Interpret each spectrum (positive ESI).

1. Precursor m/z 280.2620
Mz 55.054 Int 207 <C4H7+>
Mz 57.070 Int 454 <C4H9+>
Mz 67.054 Int 438 <C5H7+>
Mz 69.070 Int 602 <C5H9+>
Mz 71.085 Int 207 <C5H11+>
Mz 81.069 Int 874 <C6H9+>
Mz 83.085 Int 498 <C6H11+>
Mz 95.085 Int 940 <C7H11+>
Mz 97.101 Int 447 <C7H13+>
Mz 107.085 Int 235 <C8H11+>
Mz 109.101 Int 653 <C8H13+>
Mz 119.085 Int 205 <C9H11+>
Mz 121.101 Int 261 <C9H13+>
Mz 123.116 Int 320 <C9H15+>
Mz 133.100 Int 348 <C10H13+>
Mz 147.116 Int 275 <C11H15+>
Mz 149.022 Int 999
Mz 150.026 Int 937
Mz 161.132 Int 222
Mz 245.225 Int 801 <C18H29+ (loss of H2O + NH3)>
Mz 263.236 Int 887 <C18H31O+ (loss of NH3)>
Mz 280.261 Int 869 <C18H34NO+ (precursor)>
-> The ion is C18H34NO+. Confidence 0.97. Retention 615 s.

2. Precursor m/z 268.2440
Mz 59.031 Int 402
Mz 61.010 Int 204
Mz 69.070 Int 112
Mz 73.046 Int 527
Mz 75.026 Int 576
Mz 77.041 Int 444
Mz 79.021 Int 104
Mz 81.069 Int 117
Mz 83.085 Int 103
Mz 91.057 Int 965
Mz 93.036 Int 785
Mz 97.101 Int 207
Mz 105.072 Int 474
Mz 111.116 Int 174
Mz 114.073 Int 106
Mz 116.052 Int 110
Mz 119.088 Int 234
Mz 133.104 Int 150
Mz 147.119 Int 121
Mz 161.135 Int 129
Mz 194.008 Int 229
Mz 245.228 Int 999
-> No confident formula. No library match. Retention 615 s.

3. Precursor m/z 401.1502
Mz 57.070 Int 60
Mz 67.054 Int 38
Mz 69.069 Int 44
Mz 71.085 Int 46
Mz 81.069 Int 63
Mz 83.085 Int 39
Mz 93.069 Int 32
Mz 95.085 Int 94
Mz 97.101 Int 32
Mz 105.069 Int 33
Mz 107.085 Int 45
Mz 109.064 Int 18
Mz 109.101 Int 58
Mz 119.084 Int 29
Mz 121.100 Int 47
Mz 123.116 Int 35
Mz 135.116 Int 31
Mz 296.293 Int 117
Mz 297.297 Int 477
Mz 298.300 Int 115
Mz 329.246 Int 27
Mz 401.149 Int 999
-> Fragments with one fitting formula: 135.116 C10H15+, 123.116 C9H15+, 121.100 C9H13+, 119.084 C9H11+, 109.101 C8H13+, 107.085 C8H11+, 105.069 C8H9+, 97.101 C7H13+, 95.085 C7H11+, 93.069 C7H9+, 83.085 C6H11+, 81.069 C6H9+, 71.085 C5H11+, 69.069 C5H9+, 67.054 C5H7+, 57.070 C4H9+. No confident formula. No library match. Retention 617 s.

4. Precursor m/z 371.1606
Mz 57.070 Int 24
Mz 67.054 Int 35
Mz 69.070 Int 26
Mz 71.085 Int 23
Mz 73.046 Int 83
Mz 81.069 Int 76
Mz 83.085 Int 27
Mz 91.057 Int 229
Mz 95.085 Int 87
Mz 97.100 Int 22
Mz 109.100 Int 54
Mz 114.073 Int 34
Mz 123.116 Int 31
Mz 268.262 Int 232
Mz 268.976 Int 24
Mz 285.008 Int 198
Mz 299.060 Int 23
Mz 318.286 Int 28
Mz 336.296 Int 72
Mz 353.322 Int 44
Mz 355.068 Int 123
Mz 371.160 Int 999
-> Fragments with one fitting formula: 123.116 C9H15+, 109.100 C8H13+, 97.100 C7H13+, 95.085 C7H11+, 83.085 C6H11+, 81.069 C6H9+, 71.085 C5H11+, 69.070 C5H9+, 67.054 C5H7+, 57.070 C4H9+. No confident formula. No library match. Retention 619 s.

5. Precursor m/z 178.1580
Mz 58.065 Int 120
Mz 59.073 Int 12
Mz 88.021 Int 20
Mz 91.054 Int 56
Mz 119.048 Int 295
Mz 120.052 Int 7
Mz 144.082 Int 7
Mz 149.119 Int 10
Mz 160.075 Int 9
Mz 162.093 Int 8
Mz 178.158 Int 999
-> Tentative composition C12H20N+. Retention 620 s.

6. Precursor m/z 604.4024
Mz 57.070 Int 342 <C4H9+>
Mz 71.085 Int 54 <C5H11+>
Mz 73.028 Int 999 <C3H5O2+>
Mz 87.044 Int 124 <C4H7O2+>
Mz 89.059 Int 470 <C4H9O2+>
Mz 121.064 Int 196 <C8H9O+>
Mz 133.085 Int 280 <C6H13O3+>
Mz 147.080 Int 79 <C10H11O+>
Mz 149.095 Int 38
Mz 165.090 Int 150 <C10H13O2+>
Mz 177.111 Int 137 <C8H17O4+>
Mz 177.126 Int 55 <C12H17O+>
Mz 205.105 Int 91 <C9H17O5+>
Mz 207.100 Int 24
Mz 209.116 Int 61 <C12H17O3+>
Mz 233.189 Int 214 <C16H25O+>
Mz 263.165 Int 37
Mz 277.214 Int 307 <C18H29O2+>
Mz 401.148 Int 41
Mz 447.257 Int 139 <C22H39O9+>
Mz 559.380 Int 94 <C30H55O9+ (loss of CH3NO)>
Mz 604.405 Int 440 <C31H58NO10+ (precursor)>
-> Ion C31H58NO10+, likely [M+NH4]+ of C31H54O10; structure open. Confidence 0.77. Retention 624 s.
Possible structures for C31H54O10 [M+NH4]+ (probability): CC(C)(C)CC(C)(C)c1ccc(OCCOCCOCCOCCOCCOCCOCCOCCOC=O)cc1 (in silico): 0.17; not listed: 0.83

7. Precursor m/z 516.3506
Mz 57.070 Int 472 <C4H9+>
Mz 71.085 Int 66 <C5H11+>
Mz 71.983 Int 223
Mz 73.028 Int 999 <C3H5O2+>
Mz 85.101 Int 23
Mz 87.044 Int 99 <C4H7O2+>
Mz 89.059 Int 749
Mz 117.054 Int 23
Mz 121.064 Int 531 <C8H9O+>
Mz 133.085 Int 539
Mz 147.080 Int 119 <C10H11O+>
Mz 165.090 Int 358 <C10H13O2+>
Mz 177.111 Int 166
Mz 205.106 Int 29
Mz 209.116 Int 157 <C12H17O3+>
Mz 233.189 Int 250 <C16H25O+>
Mz 277.215 Int 395 <C18H29O2+>
Mz 315.178 Int 26
Mz 321.241 Int 62 <C20H33O3+>
Mz 359.204 Int 734 <C18H31O7+>
Mz 371.160 Int 64
Mz 471.329 Int 266 <C26H47O7+ (loss of CH3NO)>
-> Ion C27H50NO8+, likely [M+NH4]+ of C27H46O8; structure open. Confidence 0.83. Retention 627 s.
Possible structures for C27H46O8 [M+NH4]+ (probability): CC(C)(C)CC(C)(C)c1ccc(OCCOCCOCCOCCOCCOCCOC=O)cc1 (in silico): 0.16; not listed: 0.84

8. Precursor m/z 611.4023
Mz 64.977 Int 13
Mz 89.059 Int 25
Mz 91.057 Int 15
Mz 122.072 Int 21
Mz 133.085 Int 16
Mz 133.100 Int 20
Mz 137.059 Int 33
Mz 151.075 Int 11
Mz 151.111 Int 12
Mz 152.069 Int 26
Mz 170.154 Int 18
Mz 180.137 Int 25
Mz 213.090 Int 33
Mz 241.084 Int 48 <C15H13O3+>
Mz 245.117 Int 24
Mz 259.095 Int 205 <C15H15O4+>
Mz 271.095 Int 434 <C16H15O4+>
Mz 273.111 Int 999 <C16H17O4+>
Mz 355.068 Int 13
Mz 423.214 Int 25
Mz 440.240 Int 19
Mz 442.256 Int 38
-> Likely 6'',7''-dihydro-5',5'''-dicapsaicin, COc1cc(CNC(=O)CCCCC=CC(C)C)cc(-c2cc(CNC(=O)CCCCCCC(C)C)cc(OC)c2O)c1O (C36H54N2O6, [M+H]+). Confidence 0.71. Retention 630 s.
Possible structures for C36H54N2O6 [M+H]+ (probability): 6'',7''-dihydro-5',5'''-dicapsaicin, COc1cc(CNC(=O)CCCCC=CC(C)C)cc(-c2cc(CNC(=O)CCCCCCC(C)C)cc(OC)c2O)c1O: 0.71; not listed: 0.29

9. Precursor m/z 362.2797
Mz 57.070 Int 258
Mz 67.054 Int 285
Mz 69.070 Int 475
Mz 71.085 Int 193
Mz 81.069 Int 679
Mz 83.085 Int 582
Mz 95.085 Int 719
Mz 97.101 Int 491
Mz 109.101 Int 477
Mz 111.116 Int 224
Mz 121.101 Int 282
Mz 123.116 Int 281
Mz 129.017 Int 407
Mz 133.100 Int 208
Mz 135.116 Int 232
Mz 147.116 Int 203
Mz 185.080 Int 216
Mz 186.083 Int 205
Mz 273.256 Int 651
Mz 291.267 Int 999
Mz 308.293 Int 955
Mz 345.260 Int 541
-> Fragments with one fitting formula: 147.116 C11H15+, 135.116 C10H15+, 133.100 C10H13+, 129.017 C5H5O4+, 123.116 C9H15+, 121.101 C9H13+, 111.116 C8H15+, 109.101 C8H13+, 97.101 C7H13+, 95.085 C7H11+, 83.085 C6H11+, 81.069 C6H9+, 71.085 C5H11+, 69.070 C5H9+, 67.054 C5H7+, 57.070 C4H9+. No confident formula. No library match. Retention 632 s.

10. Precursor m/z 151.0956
Mz 58.065 Int 31
Mz 59.073 Int 44
Mz 67.054 Int 21
Mz 68.982 Int 38
Mz 81.070 Int 41
Mz 82.013 Int 58
Mz 86.992 Int 46
Mz 89.059 Int 999 <C4H9O2+ (loss of C2H6O2)>
Mz 95.085 Int 71
Mz 100.024 Int 109
Mz 105.003 Int 31
Mz 107.070 Int 26
Mz 109.101 Int 25
Mz 110.008 Int 70
Mz 111.091 Int 25
Mz 118.034 Int 33
Mz 123.080 Int 21
Mz 128.018 Int 313
Mz 134.059 Int 28
Mz 134.096 Int 28
Mz 146.029 Int 63
Mz 151.096 Int 31 <C6H15O4+ (precursor)>
-> Tentatively Triethylene glycol, OCCOCCOCCO or a related isomer (C6H14O4, [M+H]+). Likely class: Organooxygen compounds. Confidence 0.52. Retention 635 s.
Possible structures for C6H14O4 [M+H]+ (probability): Triethylene glycol, OCCOCCOCCO: 0.47; not listed: 0.53

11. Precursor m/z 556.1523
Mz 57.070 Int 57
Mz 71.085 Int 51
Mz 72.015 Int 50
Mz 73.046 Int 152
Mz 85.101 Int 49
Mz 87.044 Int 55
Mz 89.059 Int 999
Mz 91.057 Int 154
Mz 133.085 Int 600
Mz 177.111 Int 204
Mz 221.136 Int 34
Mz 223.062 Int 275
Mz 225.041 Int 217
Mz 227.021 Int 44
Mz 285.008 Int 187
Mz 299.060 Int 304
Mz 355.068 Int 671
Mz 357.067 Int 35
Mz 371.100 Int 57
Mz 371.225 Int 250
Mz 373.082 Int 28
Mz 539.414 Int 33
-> Likely siloxane background ion. Confidence 0.95. Retention 636 s.

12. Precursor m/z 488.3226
Mz 57.070 Int 174 <C4H9+>
Mz 69.069 Int 21
Mz 71.085 Int 233 <C5H11+>
Mz 73.064 Int 28
Mz 83.085 Int 28
Mz 85.101 Int 137 <C6H13+>
Mz 89.059 Int 889 <C4H9O2+>
Mz 97.101 Int 25
Mz 99.116 Int 25
Mz 107.070 Int 66 <C4H11O3+>
Mz 111.116 Int 11
Mz 127.147 Int 10
Mz 133.085 Int 372 <C6H13O3+>
Mz 151.096 Int 60 <C6H15O4+>
Mz 177.111 Int 93 <C8H17O4+>
Mz 195.122 Int 343 <C8H19O5+>
Mz 285.277 Int 30
Mz 391.339 Int 999 <C22H47O5+ (loss of H3NO3S)>
-> [M+NH4]+ of C22H46O8S; probably CCCCCCCCCCCCCCOCCOCCOCCOCCOS(=O)(=O)O or a near isomer. Likely class: Organic sulfuric acids and derivatives. Confidence 0.74. Retention 636 s.
Possible structures for C22H46O8S [M+NH4]+ (probability): CCCCCCCCCCCCCCOCCOCCOCCOCCOS(=O)(=O)O: 0.74; not listed: 0.26

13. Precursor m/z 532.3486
Mz 57.070 Int 231 <C4H9+>
Mz 69.070 Int 25
Mz 71.085 Int 308 <C5H11+>
Mz 73.064 Int 48 <C4H9O+>
Mz 83.085 Int 33
Mz 85.101 Int 172 <C6H13+>
Mz 87.044 Int 13
Mz 89.059 Int 999 <C4H9O2+>
Mz 97.101 Int 54 <C7H13+>
Mz 99.116 Int 31
Mz 111.116 Int 25
Mz 113.132 Int 14
Mz 133.085 Int 572 <C6H13O3+>
Mz 143.016 Int 32
Mz 151.096 Int 46 <C6H15O4+>
Mz 177.111 Int 132 <C8H17O4+>
Mz 195.121 Int 39
Mz 221.136 Int 15
Mz 239.147 Int 229 <C10H23O6+>
Mz 285.277 Int 63 <C18H37O2+>
Mz 435.366 Int 964 <C24H51O6+ (loss of H3NO3S)>
Mz 452.393 Int 33
-> Tentatively CCCCCCCCCCCCCCOCCOCCOCCOCCOCCOS(=O)(=O)O or a related isomer (C24H50O9S, [M+NH4]+). Confidence 0.69. Retention 638 s.
Possible structures for C24H50O9S [M+NH4]+ (probability): CCCCCCCCCCCCCCOCCOCCOCCOCCOCCOS(=O)(=O)O: 0.69; not listed: 0.31

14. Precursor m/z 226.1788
Mz 67.054 Int 178 <C5H7+>
Mz 69.070 Int 166 <C5H9+>
Mz 81.069 Int 480 <C6H9+>
Mz 83.085 Int 305 <C6H11+>
Mz 90.976 Int 724
Mz 93.069 Int 195 <C7H9+>
Mz 95.085 Int 444 <C7H11+>
Mz 97.064 Int 136 <C6H9O+>
Mz 97.101 Int 179 <C7H13+>
Mz 107.085 Int 327 <C8H11+>
Mz 111.080 Int 116 <C7H11O+>
Mz 121.100 Int 210 <C9H13+>
Mz 131.085 Int 154 <C10H11+ (loss of C3H13NO2)>
Mz 149.132 Int 94 <C11H17+ (loss of C2H7NO2)>
Mz 163.147 Int 414 <C12H19+ (loss of CH5NO2)>
Mz 173.131 Int 376 <C13H17+ (loss of 2 H2O + NH3)>
Mz 180.174 Int 559 <C12H22N+ (loss of CH2O2)>
Mz 181.158 Int 135 <C12H21O+ (loss of CH3NO)>
Mz 191.142 Int 102 <C13H19O+ (loss of H2O + NH3)>
Mz 198.184 Int 133 <C12H24NO+ (loss of CO)>
Mz 209.152 Int 131 <C13H21O2+ (loss of NH3)>
Mz 226.179 Int 999 <C13H24NO2+ (precursor)>
-> Tentative composition C13H24NO2+. Confidence 0.88. Retention 639 s.

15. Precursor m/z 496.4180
Mz 57.070 Int 234 <C4H9+>
Mz 69.070 Int 25
Mz 71.085 Int 231 <C5H11+>
Mz 73.064 Int 52 <C4H9O+>
Mz 83.085 Int 33
Mz 85.101 Int 171 <C6H13+>
Mz 87.044 Int 29
Mz 89.059 Int 999
Mz 97.101 Int 38
Mz 99.116 Int 26
Mz 111.116 Int 25
Mz 113.132 Int 22
Mz 117.090 Int 28
Mz 133.085 Int 480
Mz 177.111 Int 177
Mz 195.121 Int 21
Mz 197.226 Int 23
Mz 239.148 Int 22
Mz 283.173 Int 144 <C12H27O7+>
Mz 285.278 Int 64
Mz 329.305 Int 24
Mz 479.392 Int 206 <C26H55O7+ (loss of NH3)>
-> Tentatively 3,6,9,12,15,18-Hexaoxadotriacontan-1-ol, CCCCCCCCCCCCCCOCCOCCOCCOCCOCCOCCO or a related isomer (C26H54O7, [M+NH4]+). Likely class: Organooxygen compounds. Confidence 0.58. Retention 640 s.
Possible structures for C26H54O7 [M+NH4]+ (probability): 3,6,9,12,15,18-Hexaoxadotriacontan-1-ol, CCCCCCCCCCCCCCOCCOCCOCCOCCOCCOCCO: 0.58; not listed: 0.42

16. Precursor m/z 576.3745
Mz 57.070 Int 166 <C4H9+>
Mz 69.069 Int 22
Mz 71.085 Int 237 <C5H11+>
Mz 73.064 Int 63 <C4H9O+>
Mz 83.085 Int 38
Mz 85.101 Int 168 <C6H13+>
Mz 87.044 Int 22
Mz 89.059 Int 999 <C4H9O2+>
Mz 97.101 Int 35
Mz 99.116 Int 17
Mz 111.116 Int 20
Mz 117.090 Int 17
Mz 125.132 Int 19
Mz 133.085 Int 545 <C6H13O3+>
Mz 177.111 Int 199 <C8H17O4+>
Mz 241.250 Int 15
Mz 283.173 Int 142 <C12H27O7+>
Mz 285.277 Int 100 <C18H37O2+>
Mz 329.303 Int 36
Mz 435.365 Int 16
Mz 479.392 Int 740 <C26H55O7+ (loss of H3NO3S)>
Mz 496.419 Int 90
-> Tentatively CCCCCCCCCCCCCCOCCOCCOCCOCCOCCOCCOS(=O)(=O)O or a related isomer (C26H54O10S, [M+NH4]+). Likely class: Organic sulfuric acids and derivatives. Confidence 0.52. Retention 640 s.
Possible structures for C26H54O10S [M+NH4]+ (probability): CCCCCCCCCCCCCCOCCOCCOCCOCCOCCOCCOS(=O)(=O)O: 0.52; not listed: 0.48

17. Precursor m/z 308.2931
Mz 55.054 Int 65 <C4H7+>
Mz 57.070 Int 58 <C4H9+>
Mz 67.054 Int 103 <C5H7+>
Mz 69.070 Int 179 <C5H9+>
Mz 71.085 Int 51 <C5H11+>
Mz 81.069 Int 231 <C6H9+>
Mz 83.085 Int 145 <C6H11+>
Mz 95.085 Int 224 <C7H11+>
Mz 97.101 Int 117 <C7H13+>
Mz 100.075 Int 51 <C5H10NO+>
Mz 109.101 Int 155 <C8H13+>
Mz 111.116 Int 61 <C8H15+>
Mz 119.085 Int 47 <C9H11+>
Mz 121.100 Int 88 <C9H13+>
Mz 123.116 Int 94 <C9H15+>
Mz 133.101 Int 67 <C10H13+>
Mz 135.116 Int 71 <C10H15+>
Mz 137.059 Int 999
Mz 147.116 Int 56 <C11H15+>
Mz 273.256 Int 147 <C20H33+ (loss of H2O + NH3)>
Mz 291.267 Int 236 <C20H35O+ (loss of NH3)>
Mz 308.293 Int 217 <C20H38NO+ (precursor)>
-> Tentative composition C20H38NO+. Confidence 0.82. Retention 645 s.

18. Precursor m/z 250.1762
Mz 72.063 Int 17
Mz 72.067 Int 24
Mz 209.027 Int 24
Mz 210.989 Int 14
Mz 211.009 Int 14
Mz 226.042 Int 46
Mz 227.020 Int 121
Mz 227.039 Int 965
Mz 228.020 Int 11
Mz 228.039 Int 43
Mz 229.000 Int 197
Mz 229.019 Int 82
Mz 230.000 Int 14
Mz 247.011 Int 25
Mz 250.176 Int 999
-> The ion is C13H25NNaO2+. Another ion of the same compound would help confirm this. Much of the strong signal is not assigned to this ion. Retention 647 s.

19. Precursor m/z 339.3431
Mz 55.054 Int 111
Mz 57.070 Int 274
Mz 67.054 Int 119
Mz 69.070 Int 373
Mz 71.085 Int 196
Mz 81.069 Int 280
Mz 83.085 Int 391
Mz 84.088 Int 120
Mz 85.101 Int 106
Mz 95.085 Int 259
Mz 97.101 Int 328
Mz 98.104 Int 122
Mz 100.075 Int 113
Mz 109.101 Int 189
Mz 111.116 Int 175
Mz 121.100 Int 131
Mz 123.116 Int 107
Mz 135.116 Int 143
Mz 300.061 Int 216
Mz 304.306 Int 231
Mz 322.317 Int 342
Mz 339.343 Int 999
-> Ion C22H44NO+, likely [M+H]+ of C22H43NO; structure open. What was isolated is the M+1 isotope of that ion. Confidence 0.72. Retention 648 s.

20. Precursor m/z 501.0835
Mz 59.049 Int 133 <C3H7O+>
Mz 72.105 Int 254
Mz 81.069 Int 112 <C6H9+>
Mz 89.059 Int 179
Mz 95.085 Int 148 <C7H11+>
Mz 107.085 Int 115
Mz 109.100 Int 130 <C8H13+>
Mz 130.878 Int 102
Mz 133.086 Int 132
Mz 319.134 Int 999 <C21H18FNO+•>
Mz 385.174 Int 147
Mz 443.326 Int 147
Mz 501.085 Int 839 <C23H21F3KN2O3S+ (precursor)>
-> Tentative composition C23H21F3KN2O3S+. Another ion of the same compound would help confirm this. Confidence 0.79. Retention 649 s.

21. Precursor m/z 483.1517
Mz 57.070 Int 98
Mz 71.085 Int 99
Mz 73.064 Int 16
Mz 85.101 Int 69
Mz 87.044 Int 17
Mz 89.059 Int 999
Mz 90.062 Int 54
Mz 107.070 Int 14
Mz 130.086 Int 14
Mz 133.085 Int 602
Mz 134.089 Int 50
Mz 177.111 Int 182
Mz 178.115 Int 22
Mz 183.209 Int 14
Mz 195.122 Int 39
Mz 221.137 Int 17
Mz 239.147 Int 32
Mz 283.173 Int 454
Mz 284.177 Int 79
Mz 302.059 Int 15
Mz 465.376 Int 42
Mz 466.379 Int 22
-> Fragments with one fitting formula: 133.085 C6H13O3+, 89.059 C4H9O2+, 85.101 C6H13+, 71.085 C5H11+, 57.070 C4H9+. Often a marker: 133.085 (polyethylene glycol unit), 89.059 (polyethylene glycol unit); isomers are possible. No confident formula. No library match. Retention 649 s.

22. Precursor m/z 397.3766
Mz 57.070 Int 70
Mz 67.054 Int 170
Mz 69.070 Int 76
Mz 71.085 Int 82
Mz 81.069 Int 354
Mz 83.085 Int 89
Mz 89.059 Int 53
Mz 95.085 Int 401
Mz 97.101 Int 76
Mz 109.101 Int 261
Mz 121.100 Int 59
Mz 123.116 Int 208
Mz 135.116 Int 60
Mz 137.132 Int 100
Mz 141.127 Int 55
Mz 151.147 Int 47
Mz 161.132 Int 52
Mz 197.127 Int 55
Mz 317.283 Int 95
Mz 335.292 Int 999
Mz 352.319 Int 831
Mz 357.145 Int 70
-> Losses from the precursor: C2H7N to 352.319. Fragments with one fitting formula: 161.132 C12H17+, 141.127 C9H17O+, 137.132 C10H17+, 135.116 C10H15+, 123.116 C9H15+, 121.100 C9H13+, 109.101 C8H13+, 97.101 C7H13+, 95.085 C7H11+, 89.059 C4H9O2+, 83.085 C6H11+, 81.069 C6H9+, 71.085 C5H11+, 69.070 C5H9+, 67.054 C5H7+, 57.070 C4H9+. Candidate ion formulas, none certain: C24H49N2O2+ (score 0.28, explains 80%). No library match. Retention 651 s.

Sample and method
Run type: pooled QC
Method: laboratory 30
Dataset: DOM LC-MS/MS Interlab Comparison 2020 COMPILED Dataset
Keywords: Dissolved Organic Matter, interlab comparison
